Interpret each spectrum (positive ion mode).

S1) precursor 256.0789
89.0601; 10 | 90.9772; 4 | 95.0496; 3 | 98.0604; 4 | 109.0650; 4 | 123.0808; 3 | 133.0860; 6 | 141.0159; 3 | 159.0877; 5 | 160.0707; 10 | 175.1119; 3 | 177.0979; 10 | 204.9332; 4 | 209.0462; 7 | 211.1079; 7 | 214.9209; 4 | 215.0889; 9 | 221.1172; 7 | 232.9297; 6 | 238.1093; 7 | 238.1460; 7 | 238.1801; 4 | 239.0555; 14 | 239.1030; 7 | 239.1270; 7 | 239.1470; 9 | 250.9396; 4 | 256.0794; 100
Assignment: Tentative composition C9H15NNaO6+. This ion alone may not settle the call. Retention time: 106 s.

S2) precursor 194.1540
91.0547; 32 C7H7+ | 102.0554; 4 | 105.0702; 2 C8H9+ (loss of C4H11NO) | 120.0809; 2 C8H10N+ (loss of C4H10O) | 121.0145; 2 | 121.0888; 17 | 134.0964; 2 C9H12N+ (loss of C3H8O) | 135.0444; 1 | 147.1168; 26 C11H15+ (loss of CH5NO) | 148.0755; 1 | 148.1121; 3 C10H14N+ (loss of C2H6O) | 159.1165; 1 C12H15+ (loss of H2O + NH3) | 162.0912; 4 | 166.0860; 2 | 176.0699; 2 | 176.1069; 13 | 194.1539; 100 precursor
Assignment: Ion C12H20NO+, likely [M+H]+ of C12H19NO; structure open. Retention time: 118 s.

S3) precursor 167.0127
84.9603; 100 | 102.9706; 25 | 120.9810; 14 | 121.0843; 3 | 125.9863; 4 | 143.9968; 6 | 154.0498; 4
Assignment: Reads as inorganic or metal-containing ion. Retention time: 108 s.

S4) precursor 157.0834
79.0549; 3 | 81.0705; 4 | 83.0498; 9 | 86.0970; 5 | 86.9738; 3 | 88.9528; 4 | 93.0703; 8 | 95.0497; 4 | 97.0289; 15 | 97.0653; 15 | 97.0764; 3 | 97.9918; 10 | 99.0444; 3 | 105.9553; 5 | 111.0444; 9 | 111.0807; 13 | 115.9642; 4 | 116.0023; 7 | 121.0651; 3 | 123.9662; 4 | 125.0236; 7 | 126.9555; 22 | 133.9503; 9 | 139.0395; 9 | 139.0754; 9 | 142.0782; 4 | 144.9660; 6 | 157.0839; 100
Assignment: Low-mass fragments fit 111.0444 C6H7O2+, 99.0444 C5H7O2+, 97.0764 C5H9N2+, 97.0289 C5H5O2+, 83.0498 C5H7O+. No formula scored well. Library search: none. Retention time: 116 s.

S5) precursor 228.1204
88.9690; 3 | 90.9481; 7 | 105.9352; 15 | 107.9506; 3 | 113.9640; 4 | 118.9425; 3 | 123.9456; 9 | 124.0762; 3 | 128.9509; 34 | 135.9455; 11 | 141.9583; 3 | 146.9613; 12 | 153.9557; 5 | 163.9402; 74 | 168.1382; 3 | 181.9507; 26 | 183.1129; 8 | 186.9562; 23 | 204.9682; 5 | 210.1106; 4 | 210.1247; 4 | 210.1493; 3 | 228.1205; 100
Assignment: Composition C9H19NNaO4+; not identified further. This ion alone may not settle the call. Much of the strong signal is not assigned to this ion. Retention time: 111 s.

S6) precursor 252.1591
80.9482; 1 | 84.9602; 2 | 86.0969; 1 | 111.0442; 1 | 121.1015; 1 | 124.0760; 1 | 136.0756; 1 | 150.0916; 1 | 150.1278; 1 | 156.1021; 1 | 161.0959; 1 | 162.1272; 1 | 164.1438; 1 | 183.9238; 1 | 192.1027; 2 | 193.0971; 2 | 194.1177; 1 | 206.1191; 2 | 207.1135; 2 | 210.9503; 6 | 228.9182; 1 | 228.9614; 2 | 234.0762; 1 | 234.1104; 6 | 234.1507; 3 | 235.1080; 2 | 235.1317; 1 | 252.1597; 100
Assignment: Ion C14H22NO3+, likely [M+H]+ of C14H21NO3; structure open. Retention time: 108 s.

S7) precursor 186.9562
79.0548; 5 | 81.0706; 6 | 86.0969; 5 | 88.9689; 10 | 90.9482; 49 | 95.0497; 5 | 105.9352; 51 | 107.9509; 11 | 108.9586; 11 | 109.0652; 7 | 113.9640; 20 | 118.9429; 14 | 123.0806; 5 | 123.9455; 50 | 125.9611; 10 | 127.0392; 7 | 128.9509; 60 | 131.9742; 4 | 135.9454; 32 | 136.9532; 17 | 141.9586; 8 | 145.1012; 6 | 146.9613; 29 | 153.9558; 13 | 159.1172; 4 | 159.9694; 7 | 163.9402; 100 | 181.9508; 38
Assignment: Reads as inorganic or metal-containing ion. Retention time: 111 s.

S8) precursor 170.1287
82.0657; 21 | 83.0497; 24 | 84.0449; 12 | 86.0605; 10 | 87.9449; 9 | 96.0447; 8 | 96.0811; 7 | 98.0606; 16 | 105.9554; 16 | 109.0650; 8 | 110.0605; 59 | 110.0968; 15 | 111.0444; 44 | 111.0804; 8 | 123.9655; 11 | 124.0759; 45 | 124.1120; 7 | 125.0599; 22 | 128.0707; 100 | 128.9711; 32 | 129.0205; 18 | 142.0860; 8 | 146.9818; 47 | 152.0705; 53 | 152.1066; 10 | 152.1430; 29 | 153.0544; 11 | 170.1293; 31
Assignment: Low-mass fragments fit 124.1120 C8H14N+, 124.0759 C7H10NO+, 111.0804 C7H11O+, 110.0968 C7H12N+, 110.0605 C6H8NO+, 109.0650 C7H9O+, 98.0606 C5H8NO+, 96.0811 C6H10N+, 96.0447 C5H6NO+, 86.0605 C4H8NO+, 84.0449 C4H6NO+, 83.0497 C5H7O+, 82.0657 C5H8N+. No formula scored well. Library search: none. Retention time: 107 s.

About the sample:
Source given for the study: environmental samples
Instrument: Q Exactive
Preparation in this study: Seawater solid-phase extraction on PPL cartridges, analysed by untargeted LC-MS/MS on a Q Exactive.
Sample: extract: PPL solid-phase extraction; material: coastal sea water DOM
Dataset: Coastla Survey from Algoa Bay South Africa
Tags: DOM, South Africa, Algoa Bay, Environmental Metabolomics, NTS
